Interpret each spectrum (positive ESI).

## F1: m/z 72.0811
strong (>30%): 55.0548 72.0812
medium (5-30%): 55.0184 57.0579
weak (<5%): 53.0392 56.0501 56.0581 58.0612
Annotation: Tentative composition C4H10N+. RT 174 s.
Assigned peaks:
55.0548 C4H7+ loss of NH3
56.0501 C3H6N+ loss of CH4
72.0812 C4H10N+ (precursor)

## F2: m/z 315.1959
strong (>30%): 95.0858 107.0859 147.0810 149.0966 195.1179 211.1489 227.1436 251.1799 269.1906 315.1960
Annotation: Neutral losses: CH2O2 to 269.1906, CH2O2 + H2O to 251.1799. By mass alone: 149.0966 C10H13O+, 107.0859 C8H11+, 95.0858 C7H11+. RT 175 s.

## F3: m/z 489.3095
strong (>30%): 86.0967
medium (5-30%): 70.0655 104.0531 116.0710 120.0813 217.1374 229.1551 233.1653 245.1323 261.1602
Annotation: Tentative composition C26H41N4O5+. Likely class: Polypeptides. This scan alone may not settle the call. RT 176 s.
Assigned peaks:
70.0655 C4H8N+
86.0967 C5H12N+
116.0710 C5H10NO2+
120.0813 C8H10N+
229.1551 C11H21N2O3+
233.1653 C14H21N2O+
245.1323 C19H17+
261.1602 C15H21N2O2+

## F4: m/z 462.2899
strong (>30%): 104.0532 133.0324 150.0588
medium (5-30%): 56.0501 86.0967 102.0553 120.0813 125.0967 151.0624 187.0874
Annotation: By mass alone: 125.0967 C8H13O+, 120.0813 C8H10N+, 102.0553 C4H8NO2+, 86.0967 C5H12N+, 56.0501 C3H6N+. Often a marker: 86.0967 (leucine or isoleucine immonium); isomers are possible. Candidate ion formulas, none certain: C23H44NO6S+, score 0.21. RT 177 s.

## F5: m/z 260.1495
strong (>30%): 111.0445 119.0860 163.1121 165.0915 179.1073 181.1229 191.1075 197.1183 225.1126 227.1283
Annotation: The ion is C12H22NO5+. RT 177 s.
Assigned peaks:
111.0445 C6H7O2+ loss of C6H15NO3
119.0860 C9H11+ loss of C3H11NO5
163.1121 C11H15O+ loss of CH7NO4
165.0915 C10H13O2+ loss of C2H9NO3
179.1073 C11H15O2+ loss of CH7NO3
181.1229 C11H17O2+ loss of CH5NO3
197.1183 C11H17O3+ loss of CH5NO2
225.1126 C12H17O4+ loss of H2O + NH3

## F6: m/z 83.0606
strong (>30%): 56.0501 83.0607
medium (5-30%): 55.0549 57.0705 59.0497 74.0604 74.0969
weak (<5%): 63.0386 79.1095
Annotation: Tentatively Fomepizole, Cc1cn[nH]c1 (C4H6N2, [M+H]+). Likely class: Azoles. RT 177 s.
Assigned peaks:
56.0501 C3H6N+ loss of HCN
83.0607 C4H7N2+ (precursor)
Possible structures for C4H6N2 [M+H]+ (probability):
Fomepizole, Cc1cn[nH]c1, p=0.62
4-methylimidazole, Cc1cnc[nH]1, p=0.06
other, p=0.32

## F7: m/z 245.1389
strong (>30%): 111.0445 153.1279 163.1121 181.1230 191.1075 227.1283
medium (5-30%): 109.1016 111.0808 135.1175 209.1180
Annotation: Neutral losses: H2O to 227.1283, 2 H2O to 209.1180, 3 H2O to 191.1075, CH2O2 + H2O to 181.1230. By mass alone: 153.1279 C10H17O+, 135.1175 C10H15+, 111.0808 C7H11O+, 111.0445 C6H7O2+, 109.1016 C8H13+. RT 179 s.

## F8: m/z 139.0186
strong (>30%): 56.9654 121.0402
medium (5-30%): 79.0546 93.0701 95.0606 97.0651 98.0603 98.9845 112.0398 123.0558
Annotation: No confident match or formula. RT 180 s.

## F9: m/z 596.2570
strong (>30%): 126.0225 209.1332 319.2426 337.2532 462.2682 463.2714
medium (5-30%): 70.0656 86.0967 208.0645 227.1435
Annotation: The ion is C26H46NO10S2+. Likely class: Steroids and steroid derivatives. RT 183 s.
Assigned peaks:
70.0656 C4H8N+
86.0967 C5H12N+
126.0225 C2H8NO3S+
208.0645 C7H14NO4S+
209.1332 C16H17+
227.1435 C16H19O+
319.2426 C24H31+
337.2532 C24H33O+

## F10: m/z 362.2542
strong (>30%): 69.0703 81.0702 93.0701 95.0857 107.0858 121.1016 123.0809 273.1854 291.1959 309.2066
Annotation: Tentatively delta14-9-PhytoF, CCC(O)C=CC(O)C1CC(O)C(CCCCCCCC(=O)O)O1 or a related isomer (C18H32O6, [M+NH4]+). RT 183 s.
Assigned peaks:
69.0703 C5H9+
81.0702 C6H9+
93.0701 C7H9+
95.0857 C7H11+
107.0858 C8H11+
123.0809 C8H11O+
273.1854 C18H25O2+ loss of H11NO4
291.1959 C18H27O3+ loss of H9NO3
309.2066 C18H29O4+ loss of 2 H2O + NH3
Possible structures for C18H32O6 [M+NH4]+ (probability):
delta14-10-PhytoF, CCC(O)C=CC1OC(C(O)CCCCCCCC(=O)O)CC1O, p=0.13
delta14-9-PhytoF, CCC(O)C=CC(O)C1CC(O)C(CCCCCCCC(=O)O)O1, p=0.09
delta10-13-PhytoF, CCC1OC(C(O)C=CC(O)CCCCCCCC(=O)O)CC1O, p=0.04
FA 18:2+4O, CCC(O)C1CC(O)C(C=CC(O)CCCCCCCC(=O)O)O1, p=0.04
other, p=0.70

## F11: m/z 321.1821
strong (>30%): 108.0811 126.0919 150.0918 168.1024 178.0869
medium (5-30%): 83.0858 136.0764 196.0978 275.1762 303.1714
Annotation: C17H25N2O4+; most likely C17H24N2O4 as [M+H]+. No structure assigned. RT 185 s.
Assigned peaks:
83.0858 C6H11+
108.0811 C7H10N+
126.0919 C7H12NO+ loss of C10H13NO3
136.0764 C8H10NO+ loss of C9H15NO3
150.0918 C9H12NO+ loss of C8H13NO3
168.1024 C9H14NO2+ loss of C8H11NO2
178.0869 C10H12NO2+ loss of C7H13NO2
196.0978 C10H14NO3+ loss of C7H11NO
275.1762 C16H23N2O2+ loss of CH2O2
303.1714 C17H23N2O3+ loss of H2O

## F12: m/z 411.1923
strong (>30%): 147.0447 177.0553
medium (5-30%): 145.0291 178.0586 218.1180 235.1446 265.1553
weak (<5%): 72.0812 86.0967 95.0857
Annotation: Likely COc1cc(C=CC(=O)NCCCCNC(=O)C=Cc2ccc(O)cc2)ccc1O (C23H26N2O5, [M+H]+). Likely class: Cinnamic acids and derivatives. RT 189 s.
Assigned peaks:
72.0812 C4H10N+
145.0291 C9H5O2+
147.0447 C9H7O2+ coumaroyl acylium
177.0553 C10H9O3+ feruloyl acylium
218.1180 C13H16NO2+ (piece *CCCCNC(=O)C=Cc1ccc(O)cc1)
235.1446 C13H19N2O2+ (piece *NCCCCNC(=O)C=Cc1ccc(O)cc1)
265.1553 C14H21N2O3+ loss of C9H6O2
Possible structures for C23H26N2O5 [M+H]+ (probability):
COc1cc(C=CC(=O)NCCCCNC(=O)C=Cc2ccc(O)cc2)ccc1O, p=0.71
Coumaroyl feruloylputrescine, COc1cc(C=CC(=O)N(CCCCN)C(=O)C=Cc2ccc(O)cc2)ccc1O, p=0.04
other, p=0.25

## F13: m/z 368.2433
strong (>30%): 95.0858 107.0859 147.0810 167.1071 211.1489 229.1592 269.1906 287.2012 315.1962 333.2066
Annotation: Tentative composition C20H34NO5+. RT 189 s.
Assigned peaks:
95.0858 C7H11+
107.0859 C8H11+
147.0810 C10H11O+
167.1071 C10H15O2+
269.1906 C19H25O+ loss of CH9NO4
287.2012 C19H27O2+ loss of CH7NO3
315.1962 C20H27O3+ loss of 2 H2O + NH3
333.2066 C20H29O4+ loss of H2O + NH3

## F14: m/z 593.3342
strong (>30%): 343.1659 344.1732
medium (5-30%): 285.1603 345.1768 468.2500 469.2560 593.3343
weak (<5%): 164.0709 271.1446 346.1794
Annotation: C33H45N4O6+; most likely C33H44N4O6 as [M+H]+. No structure assigned. Likely class: Tetrapyrroles and derivatives. RT 193 s.
Assigned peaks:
285.1603 C17H21N2O2+
343.1659 C19H23N2O4+
344.1732 C19H24N2O4+•
468.2500 C26H34N3O5+ loss of C7H11NO
593.3343 C33H45N4O6+ (precursor)
Possible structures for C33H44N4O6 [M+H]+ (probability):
CCC1=C(C)C(Cc2[nH]c(C=C3N=C(CC4NC(=O)C(C)C4CC)C(C)=C3CCC(=O)O)c(CCC(=O)O)c2C)NC1=O (in silico), p=0.16
other, p=0.84

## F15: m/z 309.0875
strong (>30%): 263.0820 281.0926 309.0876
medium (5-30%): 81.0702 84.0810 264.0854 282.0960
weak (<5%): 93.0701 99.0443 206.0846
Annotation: Likely Flazin, O=C(O)c1cc2c([nH]c3ccccc32)c(-c2ccc(CO)o2)n1 (C17H12N2O4, [M+H]+). Likely class: Harmala alkaloids. RT 194 s.
Assigned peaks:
263.0820 C16H11N2O2+ loss of CH2O2
281.0926 C16H13N2O3+ loss of CO
309.0876 C17H13N2O4+ (precursor)
Possible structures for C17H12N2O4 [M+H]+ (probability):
Flazin, O=C(O)c1cc2c([nH]c3ccccc32)c(-c2ccc(CO)o2)n1, p=0.78
other, p=0.22

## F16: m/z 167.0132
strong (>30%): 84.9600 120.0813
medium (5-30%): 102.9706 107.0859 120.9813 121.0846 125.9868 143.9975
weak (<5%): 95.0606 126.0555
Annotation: Probably not a sample metabolite as such: calcium adduct ion, CaC5H7N2O2+. This scan alone may not settle the call. RT 195 s.

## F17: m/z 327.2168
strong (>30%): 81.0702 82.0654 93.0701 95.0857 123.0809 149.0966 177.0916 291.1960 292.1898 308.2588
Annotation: Tentative composition C18H31O5+. RT 196 s.
Assigned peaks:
81.0702 C6H9+
93.0701 C7H9+
95.0857 C7H11+
123.0809 C8H11O+
149.0966 C10H13O+ loss of C8H18O4
177.0916 C11H13O2+ loss of C7H18O3
291.1960 C18H27O3+ loss of 2 H2O

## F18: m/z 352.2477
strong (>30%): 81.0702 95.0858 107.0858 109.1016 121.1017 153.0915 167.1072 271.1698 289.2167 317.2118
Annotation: C20H34NO4+; most likely C20H30O4 as [M+NH4]+. No structure assigned. This scan alone may not settle the call. RT 197 s.
Assigned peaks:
81.0702 C6H9+
95.0858 C7H11+
107.0858 C8H11+
109.1016 C8H13+
153.0915 C9H13O2+ loss of C11H21NO2
167.1072 C10H15O2+ loss of C10H19NO2
271.1698 C18H23O2+ loss of C2H11NO2
289.2167 C19H29O2+ loss of CH5NO2
317.2118 C20H29O3+ loss of H2O + NH3
Possible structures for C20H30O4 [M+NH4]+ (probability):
9,13-Epidioxy-8(14)-abieten-18-oic acid, CC(C)C12C=C3CCC4C(C)(C(=O)O)CCCC4(C)C3(CC1)OO2, p=0.10
other, p=0.90

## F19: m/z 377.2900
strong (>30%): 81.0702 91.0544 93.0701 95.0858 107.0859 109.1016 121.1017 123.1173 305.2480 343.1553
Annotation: C20H41O6+; most likely C20H40O6 as [M+H]+. No structure assigned. RT 197 s.
Assigned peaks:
81.0702 C6H9+
91.0544 C7H7+
93.0701 C7H9+
95.0858 C7H11+
107.0859 C8H11+
109.1016 C8H13+
123.1173 C9H15+
305.2480 C20H33O2+ loss of H8O4

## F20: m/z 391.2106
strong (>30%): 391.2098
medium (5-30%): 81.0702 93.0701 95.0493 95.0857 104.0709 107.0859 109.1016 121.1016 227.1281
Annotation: C20H32NaO6+; most likely C20H32O6 as [M+Na]+. No structure assigned. RT 198 s.
Assigned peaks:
81.0702 C6H9+
93.0701 C7H9+
95.0493 C6H7O+
95.0857 C7H11+
107.0859 C8H11+
109.1016 C8H13+
227.1281 C12H19O4+ loss of C8H13NaO2
391.2098 C20H32NaO6+ (precursor)

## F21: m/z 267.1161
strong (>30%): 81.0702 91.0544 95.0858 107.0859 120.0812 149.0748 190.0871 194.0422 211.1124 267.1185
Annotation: Likely 3-[(2-phenylacetyl)amino]-N-(2-sulfanylethyl)propanamide, O=C(CCNC(=O)Cc1ccccc1)NCCS (C13H18N2O2S, [M+H]+). RT 198 s.
Assigned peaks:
81.0702 C6H9+ loss of C7H10N2O2S
91.0544 C7H7+ benzyl/tropylium
95.0858 C7H11+ loss of C6H8N2O2S
107.0859 C8H11+ loss of C5H8N2O2S
120.0812 C8H10N+ loss of C5H9NO2S
149.0748 C5H13N2OS+ (piece *NCCC(=O)NCCS)
190.0871 C11H12NO2+ (piece *C(=O)CCNC(=O)Cc1ccccc1)
267.1185 C13H19N2O2S+ (precursor)
Possible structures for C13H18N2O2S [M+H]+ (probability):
3-[(2-phenylacetyl)amino]-N-(2-sulfanylethyl)propanamide, O=C(CCNC(=O)Cc1ccccc1)NCCS, p=0.72
other, p=0.28

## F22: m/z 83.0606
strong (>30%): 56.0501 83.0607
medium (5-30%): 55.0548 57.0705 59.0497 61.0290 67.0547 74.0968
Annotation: Tentatively Fomepizole, Cc1cn[nH]c1 (C4H6N2, [M+H]+). Likely class: Azoles. RT 199 s.
Assigned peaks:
56.0501 C3H6N+ loss of HCN
83.0607 C4H7N2+ (precursor)
Possible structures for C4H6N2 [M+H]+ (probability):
Fomepizole, Cc1cn[nH]c1, p=0.63
4-methylimidazole, Cc1cnc[nH]1, p=0.06
other, p=0.31

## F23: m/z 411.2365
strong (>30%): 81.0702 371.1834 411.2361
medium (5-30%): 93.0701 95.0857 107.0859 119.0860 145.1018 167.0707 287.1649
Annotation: By mass alone: 145.1018 C11H13+, 119.0860 C9H11+, 107.0859 C8H11+, 95.0857 C7H11+, 93.0701 C7H9+, 81.0702 C6H9+. RT 199 s.

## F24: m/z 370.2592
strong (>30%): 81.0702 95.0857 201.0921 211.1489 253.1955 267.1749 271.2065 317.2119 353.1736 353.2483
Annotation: Tentative composition C20H36NO5+. RT 200 s.
Assigned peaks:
81.0702 C6H9+
95.0857 C7H11+
201.0921 C13H13O2+ loss of C7H23NO3
253.1955 C19H25+ loss of CH11NO5
267.1749 C19H23O+ loss of CH13NO4
271.2065 C19H27O+ loss of CH9NO4
317.2119 C20H29O3+ loss of 2 H2O + NH3

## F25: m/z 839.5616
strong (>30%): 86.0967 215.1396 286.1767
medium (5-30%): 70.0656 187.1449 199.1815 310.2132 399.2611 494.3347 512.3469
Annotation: Tentative composition C41H75N8O10+. RT 202 s.
Assigned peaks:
70.0656 C4H8N+
86.0967 C5H12N+
187.1449 C9H19N2O2+
199.1815 C11H23N2O+
215.1396 C10H19N2O3+
286.1767 C13H24N3O4+
310.2132 C16H28N3O3+
512.3469 C25H46N5O6+

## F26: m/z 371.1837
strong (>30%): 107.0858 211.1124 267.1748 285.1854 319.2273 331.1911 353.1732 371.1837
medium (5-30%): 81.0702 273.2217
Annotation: Neutral losses: H2O to 353.1732. By mass alone: 107.0858 C8H11+, 81.0702 C6H9+. RT 202 s.

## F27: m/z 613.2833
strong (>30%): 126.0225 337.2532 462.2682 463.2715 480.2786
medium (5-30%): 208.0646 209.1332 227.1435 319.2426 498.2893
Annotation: The ion is C26H49N2O10S2+. RT 204 s.

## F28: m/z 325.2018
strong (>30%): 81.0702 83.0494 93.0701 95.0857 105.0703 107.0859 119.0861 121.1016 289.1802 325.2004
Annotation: Neutral losses: 2 H2O to 289.1802. By mass alone: 119.0861 C9H11+, 107.0859 C8H11+, 105.0703 C8H9+, 95.0857 C7H11+, 93.0701 C7H9+, 83.0494 C5H7O+, 81.0702 C6H9+. RT 206 s.

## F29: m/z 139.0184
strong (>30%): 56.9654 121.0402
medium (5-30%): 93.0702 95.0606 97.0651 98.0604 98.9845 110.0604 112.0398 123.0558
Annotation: No annotation. RT 207 s.

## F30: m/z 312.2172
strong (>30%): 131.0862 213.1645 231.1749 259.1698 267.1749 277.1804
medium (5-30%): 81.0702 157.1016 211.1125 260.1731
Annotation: C17H30NO4+; most likely C17H26O4 as [M+NH4]+. No structure assigned. RT 207 s.
Assigned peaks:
81.0702 C6H9+
131.0862 C10H11+ loss of C7H19NO4
157.1016 C12H13+ loss of C5H17NO4
213.1645 C16H21+ loss of CH9NO4
231.1749 C16H23O+ loss of CH7NO3
259.1698 C17H23O2+ loss of 2 H2O + NH3
277.1804 C17H25O3+ loss of H2O + NH3

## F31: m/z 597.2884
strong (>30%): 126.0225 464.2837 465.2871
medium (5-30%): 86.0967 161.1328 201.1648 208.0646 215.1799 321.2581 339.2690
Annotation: The ion is C26H49N2O9S2+. RT 208 s.

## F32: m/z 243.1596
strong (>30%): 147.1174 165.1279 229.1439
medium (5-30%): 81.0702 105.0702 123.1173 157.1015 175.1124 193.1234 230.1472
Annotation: A weak lead: FA 12:2;O2 methyl ester, C13H22O4, [M+H]+. RT 208 s.
Assigned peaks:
81.0702 C6H9+ loss of C7H14O4
105.0702 C8H9+ loss of C5H14O4
123.1173 C9H15+ loss of C4H8O4
147.1174 C11H15+ loss of C2H8O4
157.1015 C12H13+ loss of CH10O4
165.1279 C11H17O+ loss of C2H6O3
175.1124 C12H15O+ loss of CH8O3
193.1234 C12H17O2+ loss of CH6O2
229.1439 C12H21O4+ loss of CH2

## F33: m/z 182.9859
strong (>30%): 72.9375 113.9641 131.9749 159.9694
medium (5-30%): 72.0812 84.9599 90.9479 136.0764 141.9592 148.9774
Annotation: Reads as inorganic or metal-containing ion. RT 210 s.

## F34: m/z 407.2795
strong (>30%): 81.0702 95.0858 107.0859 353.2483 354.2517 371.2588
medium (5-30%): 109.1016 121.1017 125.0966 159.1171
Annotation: Neutral losses: 2 H2O to 371.2588, 3 H2O to 353.2483. By mass alone: 159.1171 C12H15+, 125.0966 C8H13O+, 109.1016 C8H13+, 107.0859 C8H11+, 95.0858 C7H11+, 81.0702 C6H9+. RT 213 s.

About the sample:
Organism: Mus musculus
Mass spectrometer: Q Exactive
Material: feces
Study: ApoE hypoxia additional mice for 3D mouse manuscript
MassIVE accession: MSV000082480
